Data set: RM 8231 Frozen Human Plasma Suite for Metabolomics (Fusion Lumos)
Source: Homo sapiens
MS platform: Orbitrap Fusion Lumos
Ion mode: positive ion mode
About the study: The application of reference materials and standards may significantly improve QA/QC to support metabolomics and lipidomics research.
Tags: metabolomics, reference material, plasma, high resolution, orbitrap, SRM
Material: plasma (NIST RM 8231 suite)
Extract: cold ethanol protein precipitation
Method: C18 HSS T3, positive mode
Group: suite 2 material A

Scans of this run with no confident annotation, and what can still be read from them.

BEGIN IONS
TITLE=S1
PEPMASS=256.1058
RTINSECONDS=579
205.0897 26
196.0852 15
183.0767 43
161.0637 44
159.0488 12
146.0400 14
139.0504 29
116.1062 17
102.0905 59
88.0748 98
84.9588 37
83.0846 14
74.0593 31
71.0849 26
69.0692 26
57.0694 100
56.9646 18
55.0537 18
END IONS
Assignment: Mass differences fit C2H4O2 to 196.0852. By mass alone: 116.1062 C6H14NO+, 102.0905 C5H12NO+, 88.0748 C4H10NO+, 83.0846 C6H11+, 74.0593 C3H8NO+, 71.0849 C5H11+, 69.0692 C5H9+, 57.0694 C4H9+, 55.0537 C4H7+.

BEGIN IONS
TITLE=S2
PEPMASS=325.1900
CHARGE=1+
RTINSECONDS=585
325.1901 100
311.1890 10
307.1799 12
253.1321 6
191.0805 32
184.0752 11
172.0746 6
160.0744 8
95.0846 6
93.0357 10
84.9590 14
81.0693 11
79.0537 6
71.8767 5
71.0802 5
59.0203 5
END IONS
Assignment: By mass alone: 95.0846 C7H11+, 81.0693 C6H9+, 79.0537 C6H7+.

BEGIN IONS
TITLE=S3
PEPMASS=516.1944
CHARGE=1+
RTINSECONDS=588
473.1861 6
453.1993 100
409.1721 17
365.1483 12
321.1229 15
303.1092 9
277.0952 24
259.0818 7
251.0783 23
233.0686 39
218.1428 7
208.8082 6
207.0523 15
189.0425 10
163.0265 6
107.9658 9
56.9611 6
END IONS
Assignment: Formula candidates: C21H36NNaO10P+, score 0.52. The first would be C21H36NO10P as [M+Na]+. Under C21H36NNaO10P+: assigned ions: 473.1861 C20H35NaO9P+, 409.1721 C19H31NaO6P+, 365.1483 C19H26O5P+, 303.1092 C15H21NaO3P+, 277.0952 C13H19NaO3P+, 251.0783 C11H17NaO3P+.

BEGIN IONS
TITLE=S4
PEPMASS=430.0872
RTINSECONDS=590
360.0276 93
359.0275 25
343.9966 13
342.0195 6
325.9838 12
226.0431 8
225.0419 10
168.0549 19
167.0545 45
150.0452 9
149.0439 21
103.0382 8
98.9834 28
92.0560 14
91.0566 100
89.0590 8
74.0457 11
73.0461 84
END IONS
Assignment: By mass alone: 103.0382 C4H7O3+, 89.0590 C4H9O2+.

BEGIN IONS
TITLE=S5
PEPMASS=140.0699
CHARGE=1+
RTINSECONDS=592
124.0745 13
115.0535 14
114.0903 100
96.0800 46 C6H10N+ (CO2 lost)
96.0435 24 C5H6NO+ (C2H4O lost)
86.0593 17 C4H8NO+ (C3H2O lost)
84.0800 84 C5H10N+ (C2O2 lost)
84.0435 11 C4H6NO+ (C3H4O lost)
82.0644 12 C5H8N+ (C2H2O2 lost)
72.0438 11 C3H6NO+ (C4H4O lost)
70.0644 31 C4H8N+ (C3H2O2 lost)
69.0693 14 C5H9+ (C2HNO2 lost)
69.0331 11 C4H5O+ (C3H5NO lost)
68.0488 29 C4H6N+ (C3H4O2 lost)
64.9269 14
56.9645 12
56.0490 15 C3H6N+ (C4H4O2 lost)
55.0538 23 C4H7+ (C3H3NO2 lost)
END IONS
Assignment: Composition C7H10NO2+; not identified further. Estimated probability 1.00.

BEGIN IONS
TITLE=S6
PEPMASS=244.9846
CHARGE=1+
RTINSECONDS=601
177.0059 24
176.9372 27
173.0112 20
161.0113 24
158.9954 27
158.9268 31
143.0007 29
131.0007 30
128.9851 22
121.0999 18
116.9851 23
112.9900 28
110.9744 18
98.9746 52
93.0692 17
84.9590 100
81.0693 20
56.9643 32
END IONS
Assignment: No annotation.

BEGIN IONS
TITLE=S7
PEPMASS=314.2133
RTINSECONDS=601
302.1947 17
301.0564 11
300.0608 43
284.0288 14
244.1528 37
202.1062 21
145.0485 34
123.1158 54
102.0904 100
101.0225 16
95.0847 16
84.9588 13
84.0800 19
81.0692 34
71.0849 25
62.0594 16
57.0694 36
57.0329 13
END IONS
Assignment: By mass alone: 123.1158 C9H15+, 102.0904 C5H12NO+, 101.0225 C4H5O3+, 95.0847 C7H11+, 84.0800 C5H10N+, 81.0692 C6H9+, 71.0849 C5H11+, 62.0594 C2H8NO+, 57.0694 C4H9+, 57.0329 C3H5O+. Possible markers: 84.0800 (lysine or pipecolate immonium).

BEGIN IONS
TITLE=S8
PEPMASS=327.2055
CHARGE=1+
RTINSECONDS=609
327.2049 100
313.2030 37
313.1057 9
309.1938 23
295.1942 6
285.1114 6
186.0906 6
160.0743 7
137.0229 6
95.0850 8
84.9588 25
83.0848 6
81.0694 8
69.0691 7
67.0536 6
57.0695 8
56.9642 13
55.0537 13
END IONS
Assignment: Composition C20H27N2O2+; not identified further.
